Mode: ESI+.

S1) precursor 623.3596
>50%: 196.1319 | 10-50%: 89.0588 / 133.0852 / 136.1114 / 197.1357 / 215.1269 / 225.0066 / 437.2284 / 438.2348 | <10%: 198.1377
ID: Best ion formula, uncertain: C35H49N4O6+. The selected precursor is its M+2 isotope peak. RT = 6.9 min

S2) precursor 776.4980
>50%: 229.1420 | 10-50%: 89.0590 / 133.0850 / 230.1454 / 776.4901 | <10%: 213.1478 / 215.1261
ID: By mass alone: 133.0850 C6H13O3+, 89.0590 C4H9O2+. RT = 7.3 min

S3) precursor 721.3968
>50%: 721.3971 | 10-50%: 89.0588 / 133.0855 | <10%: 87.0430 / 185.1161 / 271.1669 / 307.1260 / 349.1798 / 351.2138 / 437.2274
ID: By mass alone: 133.0855 C6H13O3+, 89.0588 C4H9O2+, 87.0430 C4H7O2+. Possible markers: 133.0855 (polyethylene glycol unit), 89.0588 (polyethylene glycol unit). RT = 6.9 min

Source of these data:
Source given for the study: environmental samples
Acquired on: LTQ Orbitrap Elite
Sample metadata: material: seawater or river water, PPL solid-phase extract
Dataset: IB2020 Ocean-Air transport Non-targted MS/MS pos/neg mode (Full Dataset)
